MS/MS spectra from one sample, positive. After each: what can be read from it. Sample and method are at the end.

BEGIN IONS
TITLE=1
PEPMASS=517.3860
81.0691 2
101.0256 2
121.1021 3
127.0762 2
131.0876 2
158.1034 2
194.1249 3
233.1149 100 C12H18NaO3+
234.1179 14
235.1306 23 C12H20NaO3+
236.1341 4
251.1282 9 C14H19O4+
261.1466 3
295.1865 2
385.1941 2
456.3558 2
515.3646 4
517.3850 19 precursor
END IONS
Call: Likely formula C30H54O5 ([M+Na]+, ion C30H54NaO5+). Retention time: 523 s.

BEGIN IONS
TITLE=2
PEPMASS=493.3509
95.0866 2
109.1021 8 C8H13+
127.1115 32 C8H15O+
128.1164 4
135.1150 3
155.1437 3
167.1022 3
201.1538 4
253.0397 2
299.1876 2
299.2225 3
327.2530 100 C19H35O4+
328.2560 26
329.2568 6
349.2339 51 C19H34NaO4+
350.2388 9
355.2810 4 C19H40NaO4+
493.3486 74 precursor
END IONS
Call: Best ion formula, uncertain: C27H50NaO6+. Retention time: 526 s.

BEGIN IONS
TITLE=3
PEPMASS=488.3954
96.0444 3
109.1009 29 C8H13+
127.1125 54 C8H15O+
128.1141 9
137.1248 3
145.1274 4
155.1436 4 C10H19O+
179.1510 4
201.1497 9 C11H21O3+
206.0905 3
212.1553 3
215.1447 5
299.2226 3
327.2532 100 C19H35O4+
328.2569 24
329.2535 3
349.2362 6
486.3705 6
END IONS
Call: Best ion formula, uncertain: C27H54NO6+. Retention time: 526 s.

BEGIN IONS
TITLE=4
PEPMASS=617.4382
133.0993 2
159.1177 2 C12H15+
167.1076 3 C10H15O2+
223.0629 3
289.1904 2
307.1858 4
331.1516 5 C17H24NaO5+
332.1639 2
333.1677 35
334.1714 7
335.1844 7
359.1905 3
359.2063 2
361.2087 2
363.2146 4
474.2071 2
615.4224 13
617.4380 100 precursor
END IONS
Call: Best ion formula, uncertain: C35H62NaO7+. Retention time: 528 s.

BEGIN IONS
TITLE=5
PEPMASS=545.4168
97.0659 2
119.0853 2
163.1170 2
171.1373 2
261.1467 100 C14H22NaO3+
262.1495 16
263.1556 4
264.1623 2
275.1622 7 C15H24NaO3+
276.1659 2
289.1796 5 C18H25O3+
290.1816 2
291.1961 3
311.2914 4
335.1770 2
479.3705 2
543.3994 2
545.4171 30 precursor
END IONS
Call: Best ion formula, uncertain: C32H58NaO5+. Retention time: 531 s.

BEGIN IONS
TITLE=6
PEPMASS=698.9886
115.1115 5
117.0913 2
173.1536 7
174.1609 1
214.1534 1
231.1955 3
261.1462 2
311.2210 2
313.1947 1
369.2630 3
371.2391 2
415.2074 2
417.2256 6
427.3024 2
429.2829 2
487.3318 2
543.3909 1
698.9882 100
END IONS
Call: By mass alone: 174.1609 C8H20N3O+. Retention time: 536 s.

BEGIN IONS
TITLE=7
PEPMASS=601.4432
124.0895 1
227.1297 1
315.1561 2
317.1729 100 C19H25O4+
318.1764 19
319.1811 3
335.1866 2
345.2007 1
347.2186 2
599.4274 2
601.4429 15 precursor
END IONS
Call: Best ion formula, uncertain: C37H61O6+. A better scan would help confirm this. Retention time: 540 s.

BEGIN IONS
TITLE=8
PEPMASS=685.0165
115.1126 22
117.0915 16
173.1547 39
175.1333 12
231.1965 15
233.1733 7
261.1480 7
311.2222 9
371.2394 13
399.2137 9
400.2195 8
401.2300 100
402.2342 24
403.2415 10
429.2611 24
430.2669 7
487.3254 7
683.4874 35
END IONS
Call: By mass alone: 173.1547 C10H21O2+, 117.0915 C6H13O2+, 115.1126 C7H15O+. Retention time: 541 s.

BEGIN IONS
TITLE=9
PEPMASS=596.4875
125.0958 24 C8H13O+
139.0755 25 C8H11O2+
149.0946 28
151.1114 22 C10H15O+
153.0921 50 C9H13O2+
167.1064 88 C10H15O2+
171.1395 35
183.1008 21 C10H15O3+
195.1028 100 C11H15O3+
196.1042 22
213.1157 20 C14H15NO+•
259.1695 21 C17H23O2+
277.1771 32
295.1918 19 C17H27O4+
310.3129 40
315.1562 29
317.1707 37
411.3633 23
END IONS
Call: Likely formula C35H62O6 ([M+NH4]+, ion C35H66NO6+). A better scan would help confirm this. Retention time: 541 s.

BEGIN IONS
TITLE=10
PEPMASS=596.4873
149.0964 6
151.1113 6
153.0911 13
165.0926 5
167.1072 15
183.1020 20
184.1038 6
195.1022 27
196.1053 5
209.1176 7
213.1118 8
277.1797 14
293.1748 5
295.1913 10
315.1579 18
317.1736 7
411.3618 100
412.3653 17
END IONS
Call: Composition C35H66NO6+; not identified further. A better scan would help confirm this. Retention time: 544 s.

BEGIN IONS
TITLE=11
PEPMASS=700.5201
89.0595 4 C4H9O2+
117.0911 3
127.1120 3
133.0858 7 C6H13O3+
171.1381 100 C10H19O2+
172.1416 10
177.1124 3
215.1653 2
309.2795 3
333.1898 2
377.2150 3
415.2138 2
417.2244 11
418.2281 2
419.2288 1
421.2389 2
697.4988 2
700.5098 2
END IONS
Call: [M+NH4]+ of C35H70O12; best candidate, uncertain: CCCCCCCOCCOCCOCCOCCOCCOCCOCCOCCOCCOCCOC(=O)CCCCCCC. Likely class: Fatty Acyls. Retention time: 552 s.
Possible structures for C35H70O12 [M+NH4]+ (probability): CCCCCCCOCCOCCOCCOCCOCCOCCOCCOCCOCCOCCOC(=O)CCCCCCC 0.54 | CCCCCCCOCCOCCOCCOCCOCCOCCOCCOCCOCCOCCOC(=O)C(CC)CCCC 0.07 | not listed 0.39

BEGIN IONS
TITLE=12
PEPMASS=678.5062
97.1022 2
117.0903 2
127.1111 3
133.0857 3
171.1382 100 C10H19O2+
172.1425 12
177.1121 3
215.1638 2
221.1383 2
283.2636 11 C18H35O2+
289.1628 2
303.2177 1
333.1911 3
377.2180 3
385.3698 1
391.2470 2
675.5082 2
676.5112 2
END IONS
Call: Best ion formula, uncertain: C36H73NO8P+. Retention time: 554 s.

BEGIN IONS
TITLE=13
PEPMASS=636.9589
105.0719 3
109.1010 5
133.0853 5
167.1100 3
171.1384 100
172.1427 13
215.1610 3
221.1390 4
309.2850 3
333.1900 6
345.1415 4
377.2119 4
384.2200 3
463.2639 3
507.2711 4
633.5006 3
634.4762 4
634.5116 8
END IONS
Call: By mass alone: 171.1384 C10H19O2+, 109.1010 C8H13+. Retention time: 558 s.

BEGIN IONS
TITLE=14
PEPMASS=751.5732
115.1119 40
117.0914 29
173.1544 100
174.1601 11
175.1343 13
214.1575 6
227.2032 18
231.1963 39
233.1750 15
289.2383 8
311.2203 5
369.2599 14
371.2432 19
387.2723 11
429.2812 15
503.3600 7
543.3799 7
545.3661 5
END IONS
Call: By mass alone: 173.1544 C10H21O2+, 117.0914 C6H13O2+. Retention time: 558 s.

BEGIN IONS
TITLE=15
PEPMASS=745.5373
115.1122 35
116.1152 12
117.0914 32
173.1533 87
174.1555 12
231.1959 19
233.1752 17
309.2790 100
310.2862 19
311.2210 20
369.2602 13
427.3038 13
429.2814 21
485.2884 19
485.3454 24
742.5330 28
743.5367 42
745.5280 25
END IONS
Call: By mass alone: 117.0914 C6H13O2+, 115.1122 C7H15O+. Retention time: 560 s.

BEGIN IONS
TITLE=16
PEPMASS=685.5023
144.0739 2
155.1057 2
317.1716 2
373.1952 2
375.2231 2
399.2119 3
401.2297 100 C22H34NaO5+
402.2354 27
403.2423 7
431.2743 3
501.3934 2
560.4296 2
617.5071 2
682.3984 2
682.5668 8
683.4850 8
683.5702 5
685.5013 41 precursor
END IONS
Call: Best ion formula, uncertain: C40H70NaO7+. Retention time: 564 s.

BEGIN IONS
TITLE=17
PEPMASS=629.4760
123.1207 4
283.2634 9 C18H35O2+
315.1557 4
317.1738 100
318.1776 27
319.1869 7 C17H28NaO4+
320.1800 3
343.2265 4
345.2057 5
347.2190 13 C19H32NaO4+
348.2239 3
361.2321 3
375.2560 3
559.4352 4
626.5021 8
627.4633 3
627.5163 7
629.4732 18 precursor
END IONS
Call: Likely formula C37H66O6 ([M+Na]+, ion C37H66NaO6+). This ion alone may not settle the call. Retention time: 564 s.

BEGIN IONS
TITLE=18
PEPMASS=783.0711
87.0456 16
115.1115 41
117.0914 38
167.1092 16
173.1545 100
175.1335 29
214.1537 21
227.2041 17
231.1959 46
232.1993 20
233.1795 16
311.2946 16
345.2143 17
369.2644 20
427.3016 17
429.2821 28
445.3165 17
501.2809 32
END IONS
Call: By mass alone: 173.1545 C10H21O2+, 117.0914 C6H13O2+. Retention time: 565 s.

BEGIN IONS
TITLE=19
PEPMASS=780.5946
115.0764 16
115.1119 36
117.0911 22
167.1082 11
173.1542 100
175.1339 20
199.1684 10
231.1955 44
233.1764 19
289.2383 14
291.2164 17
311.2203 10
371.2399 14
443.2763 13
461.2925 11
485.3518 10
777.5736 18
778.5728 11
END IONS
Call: By mass alone: 173.1542 C10H21O2+, 115.0764 C6H11O2+. Retention time: 566 s.

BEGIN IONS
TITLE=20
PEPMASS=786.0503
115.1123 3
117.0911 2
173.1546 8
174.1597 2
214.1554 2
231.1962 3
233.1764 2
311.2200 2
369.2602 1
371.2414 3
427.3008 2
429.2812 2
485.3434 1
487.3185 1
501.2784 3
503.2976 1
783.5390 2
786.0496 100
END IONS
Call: By mass alone: 173.1546 C10H21O2+, 115.1123 C7H15O+. Retention time: 567 s.

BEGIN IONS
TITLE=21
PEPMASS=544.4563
105.0698 4 C8H9+
127.1160 4
137.1319 9 C10H17+
139.0788 4
151.1171 4
155.1420 11
172.1430 4
191.1040 4
217.0973 4
256.1234 4
263.1628 100 C16H23O3+
264.1676 8
270.0830 5
283.2638 5 C18H35O2+
311.2953 8 C20H39O2+
355.2859 12 C21H39O4+
356.2960 4
383.3123 13
END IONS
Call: Best ion formula, uncertain: C31H62NO6+. Retention time: 571 s.

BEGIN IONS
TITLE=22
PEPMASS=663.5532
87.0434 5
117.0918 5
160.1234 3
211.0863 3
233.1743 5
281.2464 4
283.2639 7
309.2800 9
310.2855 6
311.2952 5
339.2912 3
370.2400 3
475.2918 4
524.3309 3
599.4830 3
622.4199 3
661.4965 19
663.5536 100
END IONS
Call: Best ion formula, uncertain: C41H75O6+. A better scan would help confirm this. Retention time: 578 s.

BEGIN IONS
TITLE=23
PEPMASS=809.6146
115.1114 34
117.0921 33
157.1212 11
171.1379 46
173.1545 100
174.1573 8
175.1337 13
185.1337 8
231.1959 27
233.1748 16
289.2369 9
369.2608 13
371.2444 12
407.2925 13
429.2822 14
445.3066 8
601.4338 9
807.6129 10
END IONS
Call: By mass alone: 173.1545 C10H21O2+. Retention time: 579 s.

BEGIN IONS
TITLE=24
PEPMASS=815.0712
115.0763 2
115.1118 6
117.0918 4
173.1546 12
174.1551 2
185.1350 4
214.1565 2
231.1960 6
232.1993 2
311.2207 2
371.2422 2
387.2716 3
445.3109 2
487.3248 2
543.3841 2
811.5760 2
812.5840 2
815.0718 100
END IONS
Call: By mass alone: 173.1546 C10H21O2+, 117.0918 C6H13O2+, 115.0763 C6H11O2+. Retention time: 580 s.

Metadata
Organism: Homo sapiens
Instrument: maXis
Preparation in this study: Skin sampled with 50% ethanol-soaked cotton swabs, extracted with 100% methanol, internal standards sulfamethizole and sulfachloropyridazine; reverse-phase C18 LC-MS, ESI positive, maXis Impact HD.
Run details: method: reverse phase C18, ESI positive, maXis Impact HD; side: Left; clinical group: transplant recipients, chronic illness; treatment: immunosuppressant therapy after organ transplant; extract: methanol 100%; time: lab visit; material: face skin swab
Project: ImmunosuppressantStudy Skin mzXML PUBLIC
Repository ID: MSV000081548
